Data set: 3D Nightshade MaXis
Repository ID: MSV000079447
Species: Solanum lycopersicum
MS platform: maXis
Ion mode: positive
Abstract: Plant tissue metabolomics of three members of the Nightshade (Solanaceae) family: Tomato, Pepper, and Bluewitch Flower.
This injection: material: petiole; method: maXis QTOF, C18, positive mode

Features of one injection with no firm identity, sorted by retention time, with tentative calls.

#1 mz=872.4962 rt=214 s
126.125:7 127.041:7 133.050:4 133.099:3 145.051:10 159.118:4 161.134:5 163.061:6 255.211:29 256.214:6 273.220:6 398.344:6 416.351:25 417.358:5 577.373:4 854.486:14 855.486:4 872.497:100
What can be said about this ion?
C44H74NO16+; most likely C44H73NO16 as [M+H]+. No structure assigned. (p = 0.93).
Candidates for C44H73NO16 [M+H]+, with the chance of each: CC1CCC2(NC1)OC1CC3C4CCC5CC(OC6OC(CO)C(OC7OC(CO)C(O)C(O)C7OC7OCC(O)C(O)C7O)C(O)C6O)CCC5(C)C4CCC3(C)C1C2C, p=0.08; CC1CCC2(NC1)OC1CC3C4CCC5CC(OC6OC(CO)C(O)C(OC7OCC(O)C(O)C7O)C6OC6OC(CO)C(O)C(O)C6O)CCC5(C)C4CCC3(C)C1C2C (in silico), p=0.05; something else, p=0.87
Annotated peaks: m/z 872.497 C44H74NO16+ (precursor); m/z 854.486 C44H72NO15+ (loss of H2O); m/z 577.373 C33H53O8+; m/z 398.344 C27H44NO+; m/z 273.220 C19H29O+; m/z 255.211 C19H27+; m/z 163.061 C6H11O5+; m/z 161.134 C12H17+; m/z 159.118 C12H15+; m/z 145.051 C6H9O4+; m/z 133.050 C5H9O4+; m/z 127.041 C6H7O3+

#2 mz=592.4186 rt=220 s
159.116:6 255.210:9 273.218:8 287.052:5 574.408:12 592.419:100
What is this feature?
C34H58NO7+; most likely C34H57NO7 as [M+H]+. No structure assigned. This scan alone may not settle the call. (p = 0.85).
Candidates for C34H57NO7 [M+H]+, with the chance of each: CC1CCC2(OC3CC4C5CCC6CC(OC7OC(CO)C(O)C(O)C7O)CCC6(C)C5CCC4(C)C3C2C)N(C)C1 (in silico), p=0.15; something else, p=0.85
Annotated peaks: m/z 592.419 C34H58NO7+ (precursor); m/z 574.408 C34H56NO6+ (loss of H2O); m/z 255.210 C19H27+

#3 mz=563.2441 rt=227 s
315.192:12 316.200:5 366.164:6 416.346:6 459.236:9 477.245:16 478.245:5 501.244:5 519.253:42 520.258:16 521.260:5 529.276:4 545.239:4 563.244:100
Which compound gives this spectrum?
C27H40NaO11+; most likely C27H40O11 as [M+Na]+. No structure assigned.

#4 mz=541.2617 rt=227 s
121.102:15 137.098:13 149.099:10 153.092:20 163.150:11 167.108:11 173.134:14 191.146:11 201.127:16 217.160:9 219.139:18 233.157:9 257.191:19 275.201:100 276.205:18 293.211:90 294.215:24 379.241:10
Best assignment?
C27H41O11+; most likely C27H40O11 as [M+H]+. No structure assigned. (p = 0.78).
Annotated peaks: m/z 293.211 C18H29O3+; m/z 275.201 C18H27O2+; m/z 257.191 C18H25O+; m/z 233.157 C15H21O2+; m/z 219.139 C14H19O2+; m/z 217.160 C15H21O+; m/z 201.127 C14H17O+; m/z 191.146 C13H19O+; m/z 173.134 C13H17+; m/z 167.108 C10H15O2+; m/z 163.150 C12H19+; m/z 153.092 C9H13O2+; m/z 149.099 C10H13O+; m/z 137.098 C9H13O+; m/z 121.102 C9H13+

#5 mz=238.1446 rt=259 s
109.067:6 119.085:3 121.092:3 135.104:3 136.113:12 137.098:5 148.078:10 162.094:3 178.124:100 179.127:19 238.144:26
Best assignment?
C13H20NO3+; most likely C13H19NO3 as [M+H]+. No structure assigned. (p = 0.85).
Annotated peaks: m/z 238.144 C13H20NO3+ (precursor); m/z 178.124 C11H16NO+ (loss of C2H4O2); m/z 148.078 C9H10NO+ (loss of C4H10O2); m/z 137.098 C9H13O+; m/z 136.113 C9H14N+; m/z 109.067 C7H9O+

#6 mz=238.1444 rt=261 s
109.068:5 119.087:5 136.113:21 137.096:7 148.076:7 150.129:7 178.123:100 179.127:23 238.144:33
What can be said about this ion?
C13H20NO3+; most likely C13H19NO3 as [M+H]+. No structure assigned. (p = 0.85).
Annotated peaks: m/z 238.144 C13H20NO3+ (precursor); m/z 178.123 C11H16NO+ (loss of C2H4O2); m/z 150.129 C10H16N+ (loss of C3H4O3); m/z 148.076 C9H10NO+ (loss of C4H10O2); m/z 137.096 C9H13O+; m/z 136.113 C9H14N+; m/z 119.087 C9H11+

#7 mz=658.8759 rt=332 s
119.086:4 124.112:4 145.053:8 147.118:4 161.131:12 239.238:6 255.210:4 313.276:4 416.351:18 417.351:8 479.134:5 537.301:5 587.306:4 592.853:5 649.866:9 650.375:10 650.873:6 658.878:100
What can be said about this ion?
No formula scored well. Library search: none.

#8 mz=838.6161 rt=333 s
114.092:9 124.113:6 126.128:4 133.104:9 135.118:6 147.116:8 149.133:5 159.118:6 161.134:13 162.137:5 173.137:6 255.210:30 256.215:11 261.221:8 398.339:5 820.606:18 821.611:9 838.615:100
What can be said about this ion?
Mass differences fit H2O to 820.606. By mass alone: 135.118 C10H15+, 126.128 C8H16N+, 124.113 C8H14N+. No formula scored well. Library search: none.

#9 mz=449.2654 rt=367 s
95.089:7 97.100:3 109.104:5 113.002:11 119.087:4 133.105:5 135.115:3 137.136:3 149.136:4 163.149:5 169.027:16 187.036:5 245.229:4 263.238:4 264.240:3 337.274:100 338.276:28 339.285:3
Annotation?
Tentatively CCCCCC=CCC=CCCCCCCCC(=O)OCC(O)COP(=O)(O)OC or a related isomer (C22H41O7P, [M+H]+). (p = 0.59).
Candidates for C22H41O7P [M+H]+, with the chance of each: CCCCCC=CCC=CCCCCCCCC(=O)OCC(O)COP(=O)(O)OC, p=0.59; CCCCCC=CCC=CCCCCCCCC(=O)OC(CO)COP(=O)(O)OC (in silico), p=0.04; something else, p=0.37
Annotated peaks: m/z 337.274 C21H37O3+; m/z 263.238 C18H31O+; m/z 245.229 C18H29+; m/z 187.036 C4H12O6P+; m/z 169.027 C4H10O5P+; m/z 163.149 C12H19+; m/z 113.002 CH6O4P+

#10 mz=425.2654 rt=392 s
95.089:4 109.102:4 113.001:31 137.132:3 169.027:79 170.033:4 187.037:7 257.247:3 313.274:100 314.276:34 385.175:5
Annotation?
Tentatively CCCCCCCCCCCCCCCC(=O)OCC(O)COP(=O)(O)OC or a related isomer (C20H41O7P, [M+H]+). (p = 0.62).
Candidates for C20H41O7P [M+H]+, with the chance of each: CCCCCCCCCCCCCCCC(=O)OCC(O)COP(=O)(O)OC, p=0.62; CCCCCCCCCCCCCCCC(=O)OC(CO)COP(=O)(O)OC (in silico), p=0.05; something else, p=0.33
Annotated peaks: m/z 313.274 C19H37O3+; m/z 187.037 C4H12O6P+; m/z 169.027 C4H10O5P+; m/z 113.001 CH6O4P+; m/z 109.102 C8H13+

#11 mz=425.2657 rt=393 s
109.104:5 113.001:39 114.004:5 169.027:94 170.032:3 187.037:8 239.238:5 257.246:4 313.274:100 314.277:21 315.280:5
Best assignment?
Tentatively CCCCCCCCCCCCCCCC(=O)OCC(O)COP(=O)(O)OC or a related isomer (C20H41O7P, [M+H]+). Likely class: Glycerophospholipids. (p = 0.62).
Candidates for C20H41O7P [M+H]+, with the chance of each: CCCCCCCCCCCCCCCC(=O)OCC(O)COP(=O)(O)OC, p=0.62; CCCCCCCCCCCCCCCC(=O)OC(CO)COP(=O)(O)OC (in silico), p=0.05; something else, p=0.33
Annotated peaks: m/z 313.274 C19H37O3+; m/z 257.246 C16H33O2+; m/z 239.238 C16H31O+; m/z 187.037 C4H12O6P+; m/z 169.027 C4H10O5P+; m/z 113.001 CH6O4P+; m/z 109.104 C8H13+

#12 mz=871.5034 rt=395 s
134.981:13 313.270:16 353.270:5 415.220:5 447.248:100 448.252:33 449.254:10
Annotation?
Tentative composition C40H82NaO14P2+. (p = 0.74).
Annotated peaks: m/z 134.981 CH5NaO4P+

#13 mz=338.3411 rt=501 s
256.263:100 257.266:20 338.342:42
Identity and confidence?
[M+H]+ of C22H43NO; probably N-cyclohexylhexadecanamide, CCCCCCCCCCCCCCCC(=O)NC1CCCCC1 or a near isomer. (p = 0.74).
Candidates for C22H43NO [M+H]+, with the chance of each: N-cyclohexylhexadecanamide, CCCCCCCCCCCCCCCC(=O)NC1CCCCC1, p=0.74; something else, p=0.26
Annotated peaks: m/z 338.342 C22H44NO+ (precursor); m/z 256.263 C16H34NO+ (loss of C6H10)

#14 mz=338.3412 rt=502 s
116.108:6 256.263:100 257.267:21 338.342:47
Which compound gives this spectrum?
[M+H]+ of C22H43NO; probably N-cyclohexylhexadecanamide, CCCCCCCCCCCCCCCC(=O)NC1CCCCC1 or a near isomer. (p = 0.74).
Candidates for C22H43NO [M+H]+, with the chance of each: N-cyclohexylhexadecanamide, CCCCCCCCCCCCCCCC(=O)NC1CCCCC1, p=0.74; something else, p=0.26
Annotated peaks: m/z 338.342 C22H44NO+ (precursor); m/z 256.263 C16H34NO+ (loss of C6H10); m/z 116.108 C6H14NO+

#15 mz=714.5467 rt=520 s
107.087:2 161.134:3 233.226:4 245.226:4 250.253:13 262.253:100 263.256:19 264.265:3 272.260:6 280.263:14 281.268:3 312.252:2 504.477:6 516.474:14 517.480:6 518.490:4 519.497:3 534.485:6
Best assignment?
Tentatively the lipid HexCer 34:2;O3 (C40H75NO9, [M+H]+). (p = 0.53).
Annotated peaks: m/z 504.477 C33H62NO2+; m/z 280.263 C18H34NO+; m/z 272.260 C16H34NO2+; m/z 262.253 C18H32N+; m/z 250.253 C17H32N+; m/z 245.226 C18H29+; m/z 233.226 C17H29+
